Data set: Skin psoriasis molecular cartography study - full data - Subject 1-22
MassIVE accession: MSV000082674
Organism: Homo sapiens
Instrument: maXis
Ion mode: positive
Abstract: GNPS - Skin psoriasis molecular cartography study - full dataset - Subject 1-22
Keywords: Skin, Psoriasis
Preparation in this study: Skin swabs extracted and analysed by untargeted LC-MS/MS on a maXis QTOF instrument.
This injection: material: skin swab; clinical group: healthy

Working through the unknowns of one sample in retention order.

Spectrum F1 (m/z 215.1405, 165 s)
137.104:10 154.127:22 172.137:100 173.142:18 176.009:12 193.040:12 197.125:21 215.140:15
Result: Best ion formula, uncertain: C10H19N2O3+. A better scan would help confirm this. Much of the strong signal is not assigned to this ion.

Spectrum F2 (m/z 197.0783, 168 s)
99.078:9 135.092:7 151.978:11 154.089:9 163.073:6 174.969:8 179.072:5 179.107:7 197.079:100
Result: Best ion formula, uncertain: C8H14NaO4+. A better scan would help confirm this.

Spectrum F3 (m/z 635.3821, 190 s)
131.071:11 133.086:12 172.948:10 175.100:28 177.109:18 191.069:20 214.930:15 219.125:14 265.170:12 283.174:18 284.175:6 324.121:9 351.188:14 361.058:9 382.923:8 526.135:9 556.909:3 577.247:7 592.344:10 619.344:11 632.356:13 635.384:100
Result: Best ion formula, uncertain: C28H59O15+. A better scan would help confirm this.

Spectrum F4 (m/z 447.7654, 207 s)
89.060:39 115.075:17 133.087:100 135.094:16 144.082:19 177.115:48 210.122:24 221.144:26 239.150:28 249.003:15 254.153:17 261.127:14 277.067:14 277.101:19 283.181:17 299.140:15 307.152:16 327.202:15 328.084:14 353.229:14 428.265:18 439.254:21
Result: By mass alone: 144.082 C10H10N+, 89.060 C4H9O2+.

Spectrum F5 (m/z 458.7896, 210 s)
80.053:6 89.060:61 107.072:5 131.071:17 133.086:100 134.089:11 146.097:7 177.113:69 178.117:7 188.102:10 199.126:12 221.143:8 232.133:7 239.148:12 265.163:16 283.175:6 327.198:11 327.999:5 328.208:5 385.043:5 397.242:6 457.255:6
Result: By mass alone: 146.097 C10H12N+, 133.086 C6H13O3+, 89.060 C4H9O2+.

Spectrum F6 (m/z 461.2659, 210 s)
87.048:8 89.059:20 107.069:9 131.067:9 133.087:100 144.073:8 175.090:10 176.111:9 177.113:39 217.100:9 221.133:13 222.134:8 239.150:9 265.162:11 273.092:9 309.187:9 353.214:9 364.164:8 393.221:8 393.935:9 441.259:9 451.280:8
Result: By mass alone: 107.069 C4H11O3+, 89.059 C4H9O2+.

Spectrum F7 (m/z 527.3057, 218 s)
89.059:47[C4H9O2+] 133.087:100[C6H13O3+] 134.093:15 156.080:9 175.101:7 177.113:53[C8H17O4+] 179.120:11 219.123:7[C10H19O5+] 221.134:21 232.139:10 239.150:8[C10H23O6+] 267.196:7[C16H27O3+] 283.174:9[C12H27O7+] 284.222:7 288.159:8 327.202:13[C14H31O8+] 355.040:8 393.200:7 417.223:9 479.258:9 485.296:7[C22H45O11+ loss of C2H2O] 515.188:7
Result: C24H47O12+; most likely C24H46O12 as [M+H]+. No structure assigned. (p = 0.74).
Ranked candidates for C24H46O12 [M+H]+: C#COCCOCCOCCOCCOCCOCCOCCOCCOCCOCCOCCO, p=15% | not listed, p=85%

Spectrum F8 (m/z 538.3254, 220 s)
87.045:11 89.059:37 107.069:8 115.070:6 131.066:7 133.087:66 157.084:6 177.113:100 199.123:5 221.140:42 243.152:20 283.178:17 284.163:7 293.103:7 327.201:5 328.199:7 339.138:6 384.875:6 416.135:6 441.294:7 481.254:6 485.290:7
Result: By mass alone: 107.069 C4H11O3+, 89.059 C4H9O2+, 87.045 C4H7O2+.

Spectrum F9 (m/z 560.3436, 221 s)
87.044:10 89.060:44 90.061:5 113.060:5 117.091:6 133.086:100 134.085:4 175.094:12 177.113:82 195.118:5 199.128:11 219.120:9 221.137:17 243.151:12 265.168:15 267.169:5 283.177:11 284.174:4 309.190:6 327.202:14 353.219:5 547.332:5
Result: By mass alone: 89.060 C4H9O2+, 87.044 C4H7O2+.

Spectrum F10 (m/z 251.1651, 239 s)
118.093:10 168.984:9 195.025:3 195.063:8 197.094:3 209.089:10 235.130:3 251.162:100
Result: Best ion formula, uncertain: C15H23O3+. A better scan would help confirm this.

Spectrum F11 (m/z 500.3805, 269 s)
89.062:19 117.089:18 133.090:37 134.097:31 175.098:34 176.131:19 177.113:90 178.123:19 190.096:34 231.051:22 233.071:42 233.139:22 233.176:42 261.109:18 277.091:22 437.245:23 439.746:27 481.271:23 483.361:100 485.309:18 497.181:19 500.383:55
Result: The ion is C24H54NO9+. A better scan would help confirm this.

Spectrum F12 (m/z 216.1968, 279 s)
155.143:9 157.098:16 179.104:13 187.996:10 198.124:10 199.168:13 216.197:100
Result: The ion is C12H26NO2+. A better scan would help confirm this.

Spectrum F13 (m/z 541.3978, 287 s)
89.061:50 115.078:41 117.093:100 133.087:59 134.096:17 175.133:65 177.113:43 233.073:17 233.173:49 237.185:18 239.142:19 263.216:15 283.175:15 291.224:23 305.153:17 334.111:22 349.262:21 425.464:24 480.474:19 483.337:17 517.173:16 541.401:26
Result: Best ion formula, uncertain: C27H57O10+. A better scan would help confirm this. Much of the strong signal is not assigned to this ion.

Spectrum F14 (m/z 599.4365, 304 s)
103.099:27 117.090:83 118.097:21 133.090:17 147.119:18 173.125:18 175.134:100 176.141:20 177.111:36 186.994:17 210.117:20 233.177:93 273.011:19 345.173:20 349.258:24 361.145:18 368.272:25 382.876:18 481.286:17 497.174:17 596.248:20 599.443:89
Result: By mass alone: 118.097 C4H12N3O+.

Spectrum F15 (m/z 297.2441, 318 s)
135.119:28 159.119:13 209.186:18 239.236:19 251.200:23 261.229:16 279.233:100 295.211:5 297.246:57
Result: Precursor loses H2O to 279.233. Candidate ion formulas, none certain: C18H33O3+, score 0.84. If right, neutral C18H32O3, [M+H]+. Assuming C18H33O3+: assigned ions: 279.233 C18H31O2+, 251.200 C16H27O2+, 239.236 C16H31O+. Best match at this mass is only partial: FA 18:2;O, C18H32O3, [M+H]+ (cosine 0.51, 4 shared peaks).

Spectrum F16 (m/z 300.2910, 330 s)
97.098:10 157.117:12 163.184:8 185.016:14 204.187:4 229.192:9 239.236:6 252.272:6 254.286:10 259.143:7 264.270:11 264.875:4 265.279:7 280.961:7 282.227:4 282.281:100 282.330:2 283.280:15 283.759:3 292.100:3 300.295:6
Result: C18H38NO2+; most likely C18H37NO2 as [M+H]+. No structure assigned.

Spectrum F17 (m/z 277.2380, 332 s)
89.056:17 125.141:11 133.091:7 137.136:5 151.096:100[C6H15O4+ loss of C9H18] 152.092:19 215.200:21[C13H27O2+ loss of C2H6O2] 223.113:16
Result: [M+H]+ of C15H32O4; best candidate, uncertain: 2-[2-(2-nonoxyethoxy)ethoxy]ethanol, CCCCCCCCCOCCOCCOCCO. A better scan would help confirm this. (p = 0.59).
Ranked candidates for C15H32O4 [M+H]+: 2-[2-(2-nonoxyethoxy)ethoxy]ethanol, CCCCCCCCCOCCOCCOCCO, p=59% | 2-[2-[2-(2-methyloctoxy)ethoxy]ethoxy]ethanol, CCCCCCC(C)COCCOCCOCCO, p=3% | not listed, p=38%

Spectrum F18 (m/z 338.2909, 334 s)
89.058:11 133.090:13 135.090:5 177.109:3 195.123:20[C8H19O5+ loss of C9H21N] 221.138:6 251.129:5 255.123:3 278.028:4 278.252:4 318.219:4 321.265:100[C17H37O5+ loss of NH3] 322.269:23 336.185:4
Result: Best ion formula, uncertain: C17H40NO5+. Another ion of the same compound would help confirm this. (p = 0.53)

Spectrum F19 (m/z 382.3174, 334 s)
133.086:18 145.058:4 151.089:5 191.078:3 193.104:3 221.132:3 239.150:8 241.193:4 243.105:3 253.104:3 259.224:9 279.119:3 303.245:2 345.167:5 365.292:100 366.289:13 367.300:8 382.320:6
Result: Precursor loses NH3 to 365.292.

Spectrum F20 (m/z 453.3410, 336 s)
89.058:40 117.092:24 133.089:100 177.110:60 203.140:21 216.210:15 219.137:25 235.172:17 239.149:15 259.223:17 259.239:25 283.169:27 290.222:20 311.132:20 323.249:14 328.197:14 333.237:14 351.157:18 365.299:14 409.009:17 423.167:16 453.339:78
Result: Best ion formula, uncertain: C23H49O8+. Much of the strong signal is not assigned to this ion.

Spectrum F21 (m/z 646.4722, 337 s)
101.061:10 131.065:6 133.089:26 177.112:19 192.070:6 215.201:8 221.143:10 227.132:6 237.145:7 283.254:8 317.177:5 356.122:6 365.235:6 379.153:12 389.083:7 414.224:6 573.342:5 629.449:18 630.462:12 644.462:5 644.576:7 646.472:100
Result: Best ion formula, uncertain: C31H68NO12+.

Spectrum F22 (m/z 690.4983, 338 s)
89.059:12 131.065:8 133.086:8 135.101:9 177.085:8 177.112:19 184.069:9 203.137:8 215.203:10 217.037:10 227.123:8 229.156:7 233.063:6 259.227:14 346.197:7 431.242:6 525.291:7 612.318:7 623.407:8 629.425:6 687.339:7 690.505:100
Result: By mass alone: 135.101 C6H15O3+, 89.059 C4H9O2+.
